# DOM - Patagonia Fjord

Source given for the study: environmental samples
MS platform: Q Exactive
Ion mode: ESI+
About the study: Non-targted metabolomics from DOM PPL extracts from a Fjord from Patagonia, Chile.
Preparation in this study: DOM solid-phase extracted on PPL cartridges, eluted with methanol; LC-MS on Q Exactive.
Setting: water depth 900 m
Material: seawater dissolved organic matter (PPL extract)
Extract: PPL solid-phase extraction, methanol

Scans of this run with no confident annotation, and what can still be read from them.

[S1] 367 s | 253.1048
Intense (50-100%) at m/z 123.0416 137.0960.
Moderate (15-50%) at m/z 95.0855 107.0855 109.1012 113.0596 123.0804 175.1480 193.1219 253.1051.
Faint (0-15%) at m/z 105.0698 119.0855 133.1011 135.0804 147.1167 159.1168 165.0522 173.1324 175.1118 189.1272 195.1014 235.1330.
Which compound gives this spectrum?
C11H18NaO5+; most likely C11H18O5 as [M+Na]+. No structure assigned. This scan alone may not settle the call. Confidence 0.78.
Fragment ions: m/z 95.0855 C7H11+; m/z 105.0698 C8H9+; m/z 107.0855 C8H11+; m/z 109.1012 C8H13+; m/z 113.0596 C6H9O2+; m/z 119.0855 C9H11+; m/z 123.0416 C5H8NaO2+; m/z 133.1011 C10H13+; m/z 135.0804 C9H11O+; m/z 137.0960 C9H13O+; m/z 165.0522 C7H10NaO3+; m/z 195.1014 C11H15O3+; m/z 253.1051 C11H18NaO5+ (precursor)

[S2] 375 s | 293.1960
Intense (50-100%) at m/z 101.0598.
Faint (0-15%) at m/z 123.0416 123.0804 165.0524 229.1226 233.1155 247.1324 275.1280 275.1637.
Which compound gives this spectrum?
C14H29O6+; most likely C14H28O6 as [M+H]+. No structure assigned. This scan alone may not settle the call. Confidence 0.82.
Fragment ions: m/z 101.0598 C5H9O2+

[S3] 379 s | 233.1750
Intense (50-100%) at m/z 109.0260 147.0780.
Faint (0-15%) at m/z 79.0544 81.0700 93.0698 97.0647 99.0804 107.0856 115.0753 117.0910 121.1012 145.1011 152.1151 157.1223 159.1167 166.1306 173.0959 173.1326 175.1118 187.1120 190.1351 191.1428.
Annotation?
Best ion formula, uncertain: C12H25O4+. The call may need more than this one scan.

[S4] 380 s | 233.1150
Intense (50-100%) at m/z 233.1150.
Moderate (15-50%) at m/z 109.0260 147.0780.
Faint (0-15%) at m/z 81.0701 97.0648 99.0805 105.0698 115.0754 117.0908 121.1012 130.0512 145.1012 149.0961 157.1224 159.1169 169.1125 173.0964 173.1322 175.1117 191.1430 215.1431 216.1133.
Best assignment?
C12H18NaO3+; most likely C12H18O3 as [M+Na]+. No structure assigned. Confidence 0.80.
Fragment ions: m/z 81.0701 C6H9+; m/z 97.0648 C6H9O+; m/z 99.0805 C6H11O+; m/z 109.0260 C4H6NaO2+; m/z 115.0754 C6H11O2+; m/z 147.0780 C8H12NaO+; m/z 157.1224 C9H17O2+; m/z 175.1117 C12H15O+; m/z 233.1150 C12H18NaO3+ (precursor)

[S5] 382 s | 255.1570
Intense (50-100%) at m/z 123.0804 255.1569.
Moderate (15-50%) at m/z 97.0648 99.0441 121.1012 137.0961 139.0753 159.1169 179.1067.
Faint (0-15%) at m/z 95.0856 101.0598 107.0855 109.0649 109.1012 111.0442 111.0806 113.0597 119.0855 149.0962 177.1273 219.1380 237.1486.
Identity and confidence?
Best ion formula, uncertain: C12H24NaO4+. This ion alone may not settle the call. Confidence 0.89.
Fragment ions: m/z 95.0856 C7H11+; m/z 97.0648 C6H9O+; m/z 99.0441 C5H7O2+; m/z 101.0598 C5H9O2+; m/z 107.0855 C8H11+; m/z 109.0649 C7H9O+; m/z 109.1012 C8H13+; m/z 111.0442 C6H7O2+; m/z 111.0806 C7H11O+; m/z 113.0597 C6H9O2+; m/z 119.0855 C9H11+; m/z 137.0961 C9H13O+; m/z 139.0753 C8H11O2+; m/z 149.0962 C10H13O+; m/z 159.1169 C12H15+; m/z 177.1273 C12H17O+; m/z 255.1569 C12H24NaO4+ (precursor)

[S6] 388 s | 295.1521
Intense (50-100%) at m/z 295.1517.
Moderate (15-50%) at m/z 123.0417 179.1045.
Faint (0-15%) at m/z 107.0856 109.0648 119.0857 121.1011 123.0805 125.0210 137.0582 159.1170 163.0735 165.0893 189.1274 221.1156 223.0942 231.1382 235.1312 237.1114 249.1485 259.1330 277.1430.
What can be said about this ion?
C14H24NaO5+; most likely C14H24O5 as [M+Na]+. No structure assigned. This ion alone may not settle the call. Confidence 0.70.
Fragment ions: m/z 107.0856 C8H11+; m/z 109.0648 C7H9O+; m/z 119.0857 C9H11+; m/z 123.0417 C5H8NaO2+; m/z 125.0210 C4H6NaO3+; m/z 137.0582 C6H10NaO2+; m/z 159.1170 C12H15+; m/z 163.0735 C8H12NaO2+; m/z 165.0893 C8H14NaO2+; m/z 179.1045 C9H16NaO2+; m/z 189.1274 C13H17O+; m/z 221.1156 C11H18NaO3+; m/z 223.0942 C10H16NaO4+; m/z 235.1312 C12H20NaO3+; m/z 295.1517 C14H24NaO5+ (precursor)

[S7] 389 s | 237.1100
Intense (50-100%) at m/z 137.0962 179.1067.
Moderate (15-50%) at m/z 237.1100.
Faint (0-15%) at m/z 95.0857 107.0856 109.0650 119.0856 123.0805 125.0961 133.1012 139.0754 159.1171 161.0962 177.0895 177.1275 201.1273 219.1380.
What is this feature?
Best ion formula, uncertain: C11H18NaO4+. Confidence 0.59.
Fragment ions: m/z 137.0962 C9H13O+; m/z 177.0895 C9H14NaO2+; m/z 179.1067 C11H15O2+; m/z 237.1100 C11H18NaO4+ (precursor)

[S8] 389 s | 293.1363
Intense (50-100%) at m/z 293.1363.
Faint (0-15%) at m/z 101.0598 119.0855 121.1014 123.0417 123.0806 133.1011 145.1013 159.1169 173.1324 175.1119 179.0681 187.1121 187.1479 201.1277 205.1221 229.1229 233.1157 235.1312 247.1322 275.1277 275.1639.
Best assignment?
Best ion formula, uncertain: C14H22NaO5+. Confidence 0.64.
Fragment ions: m/z 101.0598 C5H9O2+; m/z 119.0855 C9H11+; m/z 123.0417 C5H8NaO2+; m/z 133.1011 C10H13+; m/z 145.1013 C11H13+; m/z 159.1169 C12H15+; m/z 173.1324 C13H17+; m/z 175.1119 C12H15O+; m/z 179.0681 C8H12NaO3+; m/z 187.1121 C13H15O+; m/z 201.1277 C14H17O+; m/z 205.1221 C13H17O2+; m/z 233.1157 C12H18NaO3+; m/z 235.1312 C12H20NaO3+; m/z 293.1363 C14H22NaO5+ (precursor)

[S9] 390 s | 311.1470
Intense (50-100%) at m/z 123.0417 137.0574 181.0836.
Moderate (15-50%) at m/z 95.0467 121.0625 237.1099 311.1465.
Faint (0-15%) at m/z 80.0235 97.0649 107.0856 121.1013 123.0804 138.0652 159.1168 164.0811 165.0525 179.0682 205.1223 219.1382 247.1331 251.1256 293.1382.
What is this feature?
Best ion formula, uncertain: C14H24NaO6+. This ion alone may not settle the call. Confidence 0.72.
Fragment ions: m/z 95.0467 C4H8NaO+; m/z 97.0649 C6H9O+; m/z 107.0856 C8H11+; m/z 121.0625 C6H10NaO+; m/z 123.0417 C5H8NaO2+; m/z 137.0574 C6H10NaO2+; m/z 159.1168 C12H15+; m/z 165.0525 C7H10NaO3+; m/z 179.0682 C8H12NaO3+; m/z 181.0836 C8H14NaO3+; m/z 205.1223 C13H17O2+; m/z 219.1382 C14H19O2+; m/z 237.1099 C11H18NaO4+; m/z 251.1256 C12H20NaO4+; m/z 311.1465 C14H24NaO6+ (precursor)

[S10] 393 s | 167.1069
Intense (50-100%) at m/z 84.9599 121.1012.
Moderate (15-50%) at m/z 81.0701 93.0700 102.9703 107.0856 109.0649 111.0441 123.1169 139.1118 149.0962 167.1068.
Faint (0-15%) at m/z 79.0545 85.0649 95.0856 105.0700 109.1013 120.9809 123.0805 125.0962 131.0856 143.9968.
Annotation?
Ion formula C10H15O2+; adduct and structure open. Confidence 1.00.
Fragment ions: m/z 79.0545 C6H7+; m/z 81.0701 C6H9+; m/z 85.0649 C5H9O+; m/z 93.0700 C7H9+; m/z 95.0856 C7H11+; m/z 105.0700 C8H9+; m/z 107.0856 C8H11+; m/z 109.0649 C7H9O+; m/z 109.1013 C8H13+; m/z 111.0441 C6H7O2+; m/z 123.1169 C9H15+; m/z 125.0962 C8H13O+; m/z 131.0856 C10H11+; m/z 139.1118 C9H15O+; m/z 149.0962 C10H13O+; m/z 167.1068 C10H15O2+ (precursor)

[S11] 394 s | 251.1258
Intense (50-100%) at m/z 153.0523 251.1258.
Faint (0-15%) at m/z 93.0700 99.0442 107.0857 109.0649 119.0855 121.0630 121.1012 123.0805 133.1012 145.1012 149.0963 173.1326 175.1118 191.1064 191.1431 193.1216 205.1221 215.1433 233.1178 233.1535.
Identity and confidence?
C12H20NaO4+; most likely C12H20O4 as [M+Na]+. No structure assigned. Confidence 0.78.
Fragment ions: m/z 93.0700 C7H9+; m/z 99.0442 C5H7O2+; m/z 107.0857 C8H11+; m/z 119.0855 C9H11+; m/z 121.0630 C6H10NaO+; m/z 133.1012 C10H13+; m/z 145.1012 C11H13+; m/z 149.0963 C10H13O+; m/z 153.0523 C6H10NaO3+; m/z 175.1118 C12H15O+; m/z 191.1064 C12H15O2+; m/z 193.1216 C12H17O2+; m/z 251.1258 C12H20NaO4+ (precursor)

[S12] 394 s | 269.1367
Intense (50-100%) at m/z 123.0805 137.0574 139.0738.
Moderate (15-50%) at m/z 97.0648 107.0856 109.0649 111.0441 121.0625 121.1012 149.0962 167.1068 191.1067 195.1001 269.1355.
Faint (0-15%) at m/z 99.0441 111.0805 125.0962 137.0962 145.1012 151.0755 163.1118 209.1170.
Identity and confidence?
Best ion formula, uncertain: C12H22NaO5+. This ion alone may not settle the call. Confidence 0.74.
Fragment ions: m/z 97.0648 C6H9O+; m/z 99.0441 C5H7O2+; m/z 107.0856 C8H11+; m/z 109.0649 C7H9O+; m/z 111.0441 C6H7O2+; m/z 111.0805 C7H11O+; m/z 121.0625 C6H10NaO+; m/z 125.0962 C8H13O+; m/z 137.0574 C6H10NaO2+; m/z 137.0962 C9H13O+; m/z 139.0738 C6H12NaO2+; m/z 145.1012 C11H13+; m/z 149.0962 C10H13O+; m/z 151.0755 C9H11O2+; m/z 163.1118 C11H15O+; m/z 167.1068 C10H15O2+; m/z 191.1067 C12H15O2+; m/z 195.1001 C9H16NaO3+; m/z 209.1170 C12H17O3+; m/z 269.1355 C12H22NaO5+ (precursor)

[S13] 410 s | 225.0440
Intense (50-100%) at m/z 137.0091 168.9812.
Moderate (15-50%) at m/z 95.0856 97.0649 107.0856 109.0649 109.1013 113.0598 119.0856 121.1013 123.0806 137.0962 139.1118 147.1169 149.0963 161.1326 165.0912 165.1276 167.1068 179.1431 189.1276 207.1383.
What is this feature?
Losses from the precursor: C4H8 to 168.9812. Low-mass fragments fit 113.0598 C6H9O2+, 109.0649 C7H9O+, 97.0649 C6H9O+. Formula: undetermined. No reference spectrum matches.

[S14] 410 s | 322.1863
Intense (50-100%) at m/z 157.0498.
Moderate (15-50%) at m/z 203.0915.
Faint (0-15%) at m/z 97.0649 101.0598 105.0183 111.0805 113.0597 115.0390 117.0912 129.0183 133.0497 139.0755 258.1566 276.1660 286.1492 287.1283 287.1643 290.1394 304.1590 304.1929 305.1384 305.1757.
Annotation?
C14H28NO7+; most likely C14H24O7 as [M+NH4]+. No structure assigned. Confidence 0.90.
Fragment ions: m/z 97.0649 C6H9O+; m/z 113.0597 C6H9O2+; m/z 117.0912 C6H13O2+; m/z 133.0497 C5H9O4+; m/z 157.0498 C7H9O4+; m/z 203.0915 C9H15O5+

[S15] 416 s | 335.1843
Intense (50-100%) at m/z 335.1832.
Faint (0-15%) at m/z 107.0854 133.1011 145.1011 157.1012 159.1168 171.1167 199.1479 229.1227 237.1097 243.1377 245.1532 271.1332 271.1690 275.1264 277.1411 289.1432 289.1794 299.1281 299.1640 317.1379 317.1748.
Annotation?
Losses from the precursor: 2 H2O to 299.1640, CH2O2 to 289.1794, C2H6O to 289.1432, CH2O2 + H2O to 271.1690. Low-mass fragments fit 171.1167 C13H15+, 159.1168 C12H15+, 157.1012 C12H13+, 145.1011 C11H13+, 133.1011 C10H13+, 107.0854 C8H11+. Formula: undetermined. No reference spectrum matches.

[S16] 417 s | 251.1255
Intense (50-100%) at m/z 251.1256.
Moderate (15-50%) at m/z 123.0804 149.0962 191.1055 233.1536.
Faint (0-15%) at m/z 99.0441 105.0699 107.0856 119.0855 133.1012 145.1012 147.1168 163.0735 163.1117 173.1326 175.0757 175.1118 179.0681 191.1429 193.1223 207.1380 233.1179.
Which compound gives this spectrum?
Best ion formula, uncertain: C12H20NaO4+. Confidence 0.59.
Fragment ions: m/z 99.0441 C5H7O2+; m/z 105.0699 C8H9+; m/z 107.0856 C8H11+; m/z 119.0855 C9H11+; m/z 133.1012 C10H13+; m/z 145.1012 C11H13+; m/z 147.1168 C11H15+; m/z 149.0962 C10H13O+; m/z 163.0735 C8H12NaO2+; m/z 163.1117 C11H15O+; m/z 175.1118 C12H15O+; m/z 179.0681 C8H12NaO3+; m/z 193.1223 C12H17O2+; m/z 251.1256 C12H20NaO4+ (precursor)

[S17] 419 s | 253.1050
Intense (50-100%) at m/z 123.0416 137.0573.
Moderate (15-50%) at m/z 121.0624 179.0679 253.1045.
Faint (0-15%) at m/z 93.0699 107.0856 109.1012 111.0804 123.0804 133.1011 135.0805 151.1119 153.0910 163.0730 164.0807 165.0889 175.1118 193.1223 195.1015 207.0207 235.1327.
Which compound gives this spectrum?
C11H18NaO5+; most likely C11H18O5 as [M+Na]+. No structure assigned. Confidence 0.82.
Fragment ions: m/z 93.0699 C7H9+; m/z 107.0856 C8H11+; m/z 109.1012 C8H13+; m/z 111.0804 C7H11O+; m/z 121.0624 C6H10NaO+; m/z 123.0416 C5H8NaO2+; m/z 133.1011 C10H13+; m/z 135.0805 C9H11O+; m/z 137.0573 C6H10NaO2+; m/z 151.1119 C10H15O+; m/z 153.0910 C9H13O2+; m/z 163.0730 C8H12NaO2+; m/z 165.0889 C8H14NaO2+; m/z 179.0679 C8H12NaO3+; m/z 195.1015 C11H15O3+; m/z 253.1045 C11H18NaO5+ (precursor)

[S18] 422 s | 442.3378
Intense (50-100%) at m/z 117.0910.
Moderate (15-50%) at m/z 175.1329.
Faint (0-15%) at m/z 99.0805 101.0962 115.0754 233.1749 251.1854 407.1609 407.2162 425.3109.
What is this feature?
[M+NH4]+ of C21H44O8, probably PPG (7), CC(O)COC(C)COC(C)COC(C)COC(C)COC(C)COC(C)CO. Likely class: Organooxygen compounds. Confidence 0.76.
Ranked candidates for C21H44O8 [M+NH4]+: PPG (7), CC(O)COC(C)COC(C)COC(C)COC(C)COC(C)COC(C)CO: 0.76; CC(O)COCC(C)OCC(C)OCC(C)OCC(C)OCC(C)OCC(C)O: 0.04; something else: 0.20
Fragment ions: m/z 99.0805 C6H11O+; m/z 115.0754 C6H11O2+; m/z 117.0910 C6H13O2+; m/z 175.1329 C9H19O3+; m/z 233.1749 C12H25O4+; m/z 251.1854 C12H27O5+; m/z 425.3109 C21H45O8+

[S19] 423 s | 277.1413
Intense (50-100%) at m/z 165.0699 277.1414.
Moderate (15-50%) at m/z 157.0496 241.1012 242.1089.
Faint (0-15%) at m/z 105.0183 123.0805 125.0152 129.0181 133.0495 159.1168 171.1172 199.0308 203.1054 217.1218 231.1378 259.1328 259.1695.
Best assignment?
Ion formula C14H22NaO4+; adduct and structure open. This scan alone may not settle the call.

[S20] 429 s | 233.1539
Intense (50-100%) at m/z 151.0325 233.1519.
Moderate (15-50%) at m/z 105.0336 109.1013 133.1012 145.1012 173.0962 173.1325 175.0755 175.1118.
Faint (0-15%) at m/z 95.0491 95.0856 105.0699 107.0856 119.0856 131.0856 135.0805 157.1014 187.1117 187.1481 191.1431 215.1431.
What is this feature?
Ion formula C15H21O2+; adduct and structure open. Confidence 1.00.
Fragment ions: m/z 95.0491 C6H7O+; m/z 95.0856 C7H11+; m/z 105.0336 C7H5O+; m/z 105.0699 C8H9+; m/z 107.0856 C8H11+; m/z 109.1013 C8H13+; m/z 119.0856 C9H11+; m/z 131.0856 C10H11+; m/z 133.1012 C10H13+; m/z 135.0805 C9H11O+; m/z 145.1012 C11H13+; m/z 157.1014 C12H13+; m/z 173.0962 C12H13O+; m/z 173.1325 C13H17+; m/z 175.0755 C11H11O2+; m/z 175.1118 C12H15O+; m/z 187.1117 C13H15O+; m/z 187.1481 C14H19+; m/z 191.1431 C13H19O+; m/z 215.1431 C15H19O+; m/z 233.1519 C15H21O2+ (precursor)

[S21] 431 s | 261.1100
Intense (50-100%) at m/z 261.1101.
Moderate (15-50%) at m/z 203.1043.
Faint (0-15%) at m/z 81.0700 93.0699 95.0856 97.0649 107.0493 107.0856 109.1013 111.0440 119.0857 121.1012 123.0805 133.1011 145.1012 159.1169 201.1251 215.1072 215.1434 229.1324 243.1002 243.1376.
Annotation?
C13H18NaO4+; most likely C13H18O4 as [M+Na]+. No structure assigned. This scan alone may not settle the call. Confidence 0.81.
Fragment ions: m/z 81.0700 C6H9+; m/z 93.0699 C7H9+; m/z 95.0856 C7H11+; m/z 97.0649 C6H9O+; m/z 107.0493 C7H7O+; m/z 107.0856 C8H11+; m/z 109.1013 C8H13+; m/z 111.0440 C6H7O2+; m/z 119.0857 C9H11+; m/z 133.1011 C10H13+; m/z 145.1012 C11H13+; m/z 159.1169 C12H15+; m/z 203.1043 C11H16NaO2+; m/z 243.1002 C13H16NaO3+; m/z 261.1101 C13H18NaO4+ (precursor)

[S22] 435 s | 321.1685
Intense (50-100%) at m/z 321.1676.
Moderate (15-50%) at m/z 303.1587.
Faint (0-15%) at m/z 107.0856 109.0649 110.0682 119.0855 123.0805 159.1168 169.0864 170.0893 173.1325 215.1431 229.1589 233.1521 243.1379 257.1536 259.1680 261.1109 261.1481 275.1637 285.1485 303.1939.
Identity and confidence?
Losses from the precursor: H2O to 303.1587, CH2O2 to 275.1637, C2H4O2 to 261.1481. Low-mass fragments fit 173.1325 C13H17+, 169.0864 C9H13O3+, 159.1168 C12H15+, 119.0855 C9H11+, 109.0649 C7H9O+, 107.0856 C8H11+. Formula: undetermined. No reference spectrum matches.
